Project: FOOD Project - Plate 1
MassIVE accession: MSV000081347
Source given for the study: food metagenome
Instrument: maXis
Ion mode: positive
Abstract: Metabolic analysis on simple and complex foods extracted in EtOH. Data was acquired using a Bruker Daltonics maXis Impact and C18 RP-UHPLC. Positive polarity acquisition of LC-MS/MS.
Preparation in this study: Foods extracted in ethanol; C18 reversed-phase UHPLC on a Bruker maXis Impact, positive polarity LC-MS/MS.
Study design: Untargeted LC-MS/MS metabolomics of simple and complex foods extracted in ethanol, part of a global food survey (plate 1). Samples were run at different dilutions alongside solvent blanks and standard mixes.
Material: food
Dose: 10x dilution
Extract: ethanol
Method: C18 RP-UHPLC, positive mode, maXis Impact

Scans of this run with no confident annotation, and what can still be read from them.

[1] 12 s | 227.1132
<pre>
- (110.0710,100) C5H8N3+ histidine immonium
- (156.0765,33) C6H10N3O2+ (piece *NC(Cc1cnc[nH]1)C(=O)O)
- (122.0709,12) C6H8N3+
- (164.0814,8) C8H10N3O+ loss of CH5NO2
- (95.0603,7) C5H7N2+
- (111.0736,5)
- (83.0609,5) C4H7N2+ (piece *Cc1cnc[nH]1)
- (93.0445,4) C5H5N2+
- (181.1079,3)
- (210.0867,3)
- (152.0814,3)
- (146.0707,2)
</pre>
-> [M+H]+ of C9H14N4O3, probably Carnosine, NCCC(=O)NC(Cc1cnc[nH]1)C(=O)O. Likely class: Peptidomimetics.
Candidates for C9H14N4O3 [M+H]+, with the chance of each: 0.88 Carnosine, NCCC(=O)NC(Cc1cnc[nH]1)C(=O)O; 0.12 none of these

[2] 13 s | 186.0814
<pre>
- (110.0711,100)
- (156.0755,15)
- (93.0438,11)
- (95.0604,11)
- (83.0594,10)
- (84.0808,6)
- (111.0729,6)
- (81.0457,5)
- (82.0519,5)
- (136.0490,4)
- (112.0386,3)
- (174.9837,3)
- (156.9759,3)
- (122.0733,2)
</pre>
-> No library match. No formula scored well. Fragments with one fitting formula: 81.0457 C4H5N2+.

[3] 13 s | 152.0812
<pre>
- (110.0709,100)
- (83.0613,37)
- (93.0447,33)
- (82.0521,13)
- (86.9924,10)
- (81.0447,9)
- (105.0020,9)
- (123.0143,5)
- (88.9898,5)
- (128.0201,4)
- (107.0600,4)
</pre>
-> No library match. No formula scored well. Neutral losses: C2H2O to 110.0709. Fragments with one fitting formula: 83.0613 C4H7N2+.

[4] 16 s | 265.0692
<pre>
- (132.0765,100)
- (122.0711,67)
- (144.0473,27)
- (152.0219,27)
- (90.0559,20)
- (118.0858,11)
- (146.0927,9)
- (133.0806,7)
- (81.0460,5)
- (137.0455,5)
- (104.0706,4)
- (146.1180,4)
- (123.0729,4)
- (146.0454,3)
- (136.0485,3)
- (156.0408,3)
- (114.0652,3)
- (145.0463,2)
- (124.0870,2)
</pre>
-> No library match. Ranked ion formulas (unconfirmed): C9H9N6O4+ 0.13. Fragments with one fitting formula: 118.0858 C5H12NO2+, 90.0559 C3H8NO2+, 81.0460 C4H5N2+.

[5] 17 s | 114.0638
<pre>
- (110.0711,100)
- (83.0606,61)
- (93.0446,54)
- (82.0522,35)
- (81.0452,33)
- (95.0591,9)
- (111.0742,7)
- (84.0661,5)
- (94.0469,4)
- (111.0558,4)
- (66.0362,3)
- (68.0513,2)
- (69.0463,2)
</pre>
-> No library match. No formula scored well.

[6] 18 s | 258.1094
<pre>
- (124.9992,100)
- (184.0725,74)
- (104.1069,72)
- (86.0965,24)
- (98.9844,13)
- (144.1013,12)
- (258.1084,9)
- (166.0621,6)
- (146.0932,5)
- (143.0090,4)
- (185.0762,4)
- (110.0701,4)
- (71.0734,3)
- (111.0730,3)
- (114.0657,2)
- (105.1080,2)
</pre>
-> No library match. Ranked ion formulas (unconfirmed): C10H16N3O5+ 0.19. Fragments with one fitting formula: 104.1069 C5H14NO+, 86.0965 C5H12N+.

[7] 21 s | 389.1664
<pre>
- (156.0762,100)
- (110.0709,78) C5H8N3+
- (180.0665,48) C9H10NO3+
- (150.0537,37)
- (305.1244,36)
- (210.0872,35) C9H12N3O3+
- (138.0550,31) C7H8NO2+
- (335.1353,29) C15H19N4O5+ loss of 3 H2O
- (198.0807,23)
- (164.0820,19) C8H10N3O+
- (152.0822,19) C7H10N3O+
- (174.0754,18)
- (168.0655,17) C8H10NO3+
- (108.0437,12)
- (353.1440,11)
- (227.1160,11) C9H15N4O3+
- (216.0858,10)
- (126.0527,9)
- (162.0555,7) C9H8NO2+
- (271.1201,7)
- (317.1248,7)
- (234.0966,6)
</pre>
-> C15H25N4O8+; most likely C15H24N4O8 as [M+H]+. No structure assigned. Likely class: Peptidomimetics.
Candidates for C15H24N4O8 [M+H]+, with the chance of each: 0.17 O=C(CCNCC(=O)C(O)C(O)C(O)CO)NC(Cc1cnc[nH]1)C(=O)O (in silico); 0.03 O=C(CCNCC1(O)OC(CO)C(O)C1O)NC(Cc1cnc[nH]1)C(=O)O (in silico); 0.80 none of these

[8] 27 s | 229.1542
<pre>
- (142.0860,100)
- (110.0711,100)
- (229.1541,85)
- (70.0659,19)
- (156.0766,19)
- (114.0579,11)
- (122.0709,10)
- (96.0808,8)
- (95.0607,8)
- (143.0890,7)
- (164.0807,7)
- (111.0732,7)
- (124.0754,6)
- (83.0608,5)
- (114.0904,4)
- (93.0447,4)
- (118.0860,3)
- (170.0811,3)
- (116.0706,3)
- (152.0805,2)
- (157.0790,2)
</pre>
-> [M]+ of C11H21N2O3, probably Tmap, CC(C(=O)N1CCCC1C(=O)[O-])[N+](C)(C)C.

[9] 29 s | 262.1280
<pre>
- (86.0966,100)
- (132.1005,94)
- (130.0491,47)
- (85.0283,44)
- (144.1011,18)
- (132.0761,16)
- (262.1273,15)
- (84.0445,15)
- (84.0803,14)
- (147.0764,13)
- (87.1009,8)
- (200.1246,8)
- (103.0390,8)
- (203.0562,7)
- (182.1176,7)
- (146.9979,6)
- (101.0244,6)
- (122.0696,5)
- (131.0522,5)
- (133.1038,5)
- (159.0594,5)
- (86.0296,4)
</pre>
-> Best ion formula, uncertain: C11H20NO6+. A better scan would help confirm this.

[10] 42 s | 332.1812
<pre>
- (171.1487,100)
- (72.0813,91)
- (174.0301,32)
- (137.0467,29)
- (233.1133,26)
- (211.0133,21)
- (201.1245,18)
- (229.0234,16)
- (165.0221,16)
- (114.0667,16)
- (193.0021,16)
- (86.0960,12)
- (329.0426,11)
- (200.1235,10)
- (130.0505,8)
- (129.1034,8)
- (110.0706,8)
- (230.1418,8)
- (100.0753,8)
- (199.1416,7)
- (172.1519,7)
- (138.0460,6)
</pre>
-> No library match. No formula scored well. Fragments with one fitting formula: 130.0505 C5H8NO3+, 86.0960 C5H12N+, 72.0813 C4H10N+.

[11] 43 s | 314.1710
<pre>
- (171.1126,100) C8H15N2O2+
- (116.0702,73) C5H10NO2+
- (70.0659,57) C4H8N+
- (217.1179,40) C9H17N2O4+ loss of C5H7NO
- (199.1073,29) C9H15N2O3+
- (153.1021,9) C8H13N2O+
- (227.1034,9) C10H15N2O4+ loss of C4H9NO
- (172.1164,8)
- (137.0461,7) C4H9O5+
- (183.1492,5) C10H19N2O+
- (126.0910,5) C7H12NO+
- (117.0740,5)
- (218.1201,4)
- (142.0868,4) C7H12NO2+
- (181.0943,4)
- (114.0564,4) C5H8NO2+
- (200.1130,3)
- (129.1018,3)
- (74.0611,3)
- (173.1202,2)
- (173.0924,2)
- (109.0759,2)
</pre>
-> Tentatively Pro-Thr-Pro, CC(O)C(NC(=O)C1CCCN1)C(=O)N1CCCC1C(=O)O or a related isomer (C14H23N3O5, [M+H]+). Likely class: Carboxylic acids and derivatives.
Candidates for C14H23N3O5 [M+H]+, with the chance of each: 0.57 Pro-Thr-Pro, CC(O)C(NC(=O)C1CCCN1)C(=O)N1CCCC1C(=O)O; 0.43 none of these

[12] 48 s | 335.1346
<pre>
- (147.0550,100) C8H7N2O+
- (134.0601,61) C8H8NO+
- (271.1187,44) C14H15N4O2+ loss of CH2O2 + H2O
- (122.0619,19) C7H8NO+
- (108.0439,18)
- (152.0708,15) C8H10NO2+
- (162.0551,15) C9H8NO2+
- (110.0704,14)
- (254.0926,13) C14H12N3O2+ loss of CH7NO3
- (164.0813,12)
- (226.0977,9) C13H12N3O+
- (180.0649,8)
- (243.1251,8)
- (106.0651,8) C7H8N+
- (95.0607,8) C5H7N2+
- (136.0750,7)
- (148.0585,6)
- (150.0535,6)
- (135.0623,6)
- (149.0698,6)
- (272.1221,6)
- (156.0771,5) C6H10N3O2+
</pre>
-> C15H19N4O5+; most likely C15H18N4O5 as [M+H]+. No structure assigned. Likely class: Carboxylic acids and derivatives.

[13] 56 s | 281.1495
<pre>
- (136.0753,100) C8H10NO+
- (72.0818,38) C4H10N+
- (165.0537,24)
- (119.0478,17)
- (137.0786,13)
- (91.0548,8) C7H7+
- (182.0825,8) C9H12NO3+ loss of C5H9NO
- (120.0808,7) C8H10N+
- (120.0567,6)
- (123.0437,5) C7H7O2+
- (110.0737,5)
- (164.9837,5)
- (162.0554,4) C9H8NO2+
</pre>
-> C14H21N2O4+; most likely C14H20N2O4 as [M+H]+. No structure assigned.
Candidates for C14H20N2O4 [M+H]+, with the chance of each: 0.30 Val-Tyr, CC(C)C(N)C(=O)NC(Cc1ccc(O)cc1)C(=O)O; 0.04 CCCC(N)C(=O)NC(Cc1ccc(O)cc1)C(=O)O; 0.66 none of these

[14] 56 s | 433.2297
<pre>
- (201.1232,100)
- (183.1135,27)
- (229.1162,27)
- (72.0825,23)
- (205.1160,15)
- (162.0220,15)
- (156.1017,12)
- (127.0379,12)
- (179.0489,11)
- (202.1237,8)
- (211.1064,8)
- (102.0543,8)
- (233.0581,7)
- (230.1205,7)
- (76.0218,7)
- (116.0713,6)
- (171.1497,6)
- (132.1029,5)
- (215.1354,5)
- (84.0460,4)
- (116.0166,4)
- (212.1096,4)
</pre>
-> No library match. No formula scored well. Fragments with one fitting formula: 116.0713 C5H10NO2+, 102.0543 C4H8NO2+.

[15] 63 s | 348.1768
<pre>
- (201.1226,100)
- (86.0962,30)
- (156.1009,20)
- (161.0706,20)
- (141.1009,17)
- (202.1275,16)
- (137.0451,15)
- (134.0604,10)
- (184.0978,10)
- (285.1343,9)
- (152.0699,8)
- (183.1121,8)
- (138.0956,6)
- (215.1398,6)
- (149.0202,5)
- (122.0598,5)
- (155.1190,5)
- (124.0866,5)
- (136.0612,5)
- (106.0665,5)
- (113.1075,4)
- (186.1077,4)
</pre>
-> C14H26N3O7+; most likely C14H25N3O7 as [M+H]+. No structure assigned.

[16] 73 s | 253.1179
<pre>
- (120.0803,100) C8H10N+
- (166.0857,18)
- (103.0546,10) C8H7+
- (84.0805,9) C5H10N+
- (110.0716,8)
- (121.0847,7)
- (129.1007,5)
- (190.0592,4)
- (162.0921,4)
- (144.0802,3)
- (207.1115,3)
- (149.0565,3)
- (84.0452,3)
- (130.0890,2)
- (107.0482,2)
</pre>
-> Tentatively Ser-phe, NC(CO)C(=O)NC(Cc1ccccc1)C(=O)O or a related isomer (C12H16N2O4, [M+H]+). Likely class: Carboxylic acids and derivatives.
Candidates for C12H16N2O4 [M+H]+, with the chance of each: 0.67 Ser-phe, NC(CO)C(=O)NC(Cc1ccccc1)C(=O)O; 0.33 none of these

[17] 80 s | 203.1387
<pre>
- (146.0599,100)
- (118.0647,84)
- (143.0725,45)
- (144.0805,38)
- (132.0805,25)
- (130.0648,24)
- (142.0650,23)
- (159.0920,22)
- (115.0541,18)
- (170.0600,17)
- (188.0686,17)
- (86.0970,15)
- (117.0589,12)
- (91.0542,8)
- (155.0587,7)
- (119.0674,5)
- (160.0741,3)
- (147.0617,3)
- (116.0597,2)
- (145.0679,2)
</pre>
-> Composition C9H19N2O3+; not identified further. Much of the strong signal is not assigned to this ion.

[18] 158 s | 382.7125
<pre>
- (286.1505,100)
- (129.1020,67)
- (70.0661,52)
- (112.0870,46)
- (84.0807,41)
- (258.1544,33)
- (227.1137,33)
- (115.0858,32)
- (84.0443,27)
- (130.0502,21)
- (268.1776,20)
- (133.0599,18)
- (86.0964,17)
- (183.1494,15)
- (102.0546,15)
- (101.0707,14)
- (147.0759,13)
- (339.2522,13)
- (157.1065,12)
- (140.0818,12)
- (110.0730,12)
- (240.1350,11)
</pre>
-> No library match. No formula scored well. Fragments with one fitting formula: 147.0759 C5H11N2O3+, 130.0502 C5H8NO3+, 102.0546 C4H8NO2+, 101.0707 C4H9N2O+, 86.0964 C5H12N+, 84.0807 C5H10N+, 70.0661 C4H8N+.

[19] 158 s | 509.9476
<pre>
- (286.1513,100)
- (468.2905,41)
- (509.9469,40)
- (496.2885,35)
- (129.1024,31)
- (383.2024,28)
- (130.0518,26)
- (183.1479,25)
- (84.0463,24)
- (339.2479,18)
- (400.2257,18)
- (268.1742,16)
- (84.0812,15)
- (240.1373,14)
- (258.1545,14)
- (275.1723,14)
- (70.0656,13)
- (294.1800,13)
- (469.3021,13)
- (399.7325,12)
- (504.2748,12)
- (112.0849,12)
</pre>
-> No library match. No formula scored well. Fragments with one fitting formula: 84.0812 C5H10N+, 70.0656 C4H8N+.

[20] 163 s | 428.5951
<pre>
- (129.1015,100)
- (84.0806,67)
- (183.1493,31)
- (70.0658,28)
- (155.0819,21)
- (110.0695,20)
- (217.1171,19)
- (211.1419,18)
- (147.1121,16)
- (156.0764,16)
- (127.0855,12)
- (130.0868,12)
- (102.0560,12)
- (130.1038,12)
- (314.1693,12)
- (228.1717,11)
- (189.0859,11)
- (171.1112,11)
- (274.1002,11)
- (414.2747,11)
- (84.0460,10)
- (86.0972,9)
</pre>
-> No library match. No formula scored well. Fragments with one fitting formula: 102.0560 C4H8NO2+, 86.0972 C5H12N+, 84.0806 C5H10N+, 84.0460 C4H6NO+, 70.0658 C4H8N+.

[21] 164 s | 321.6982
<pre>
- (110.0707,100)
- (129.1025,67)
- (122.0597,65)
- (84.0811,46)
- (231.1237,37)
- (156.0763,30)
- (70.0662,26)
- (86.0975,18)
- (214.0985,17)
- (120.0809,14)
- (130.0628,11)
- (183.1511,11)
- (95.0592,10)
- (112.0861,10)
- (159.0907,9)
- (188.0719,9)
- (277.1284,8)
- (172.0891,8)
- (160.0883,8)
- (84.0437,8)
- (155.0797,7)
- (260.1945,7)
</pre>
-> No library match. No formula scored well. Fragments with one fitting formula: 86.0975 C5H12N+, 84.0811 C5H10N+, 70.0662 C4H8N+.

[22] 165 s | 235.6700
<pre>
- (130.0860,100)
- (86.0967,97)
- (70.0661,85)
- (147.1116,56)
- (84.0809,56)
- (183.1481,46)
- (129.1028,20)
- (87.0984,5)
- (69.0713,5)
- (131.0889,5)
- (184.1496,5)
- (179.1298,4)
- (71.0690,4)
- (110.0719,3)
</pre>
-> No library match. No formula scored well.
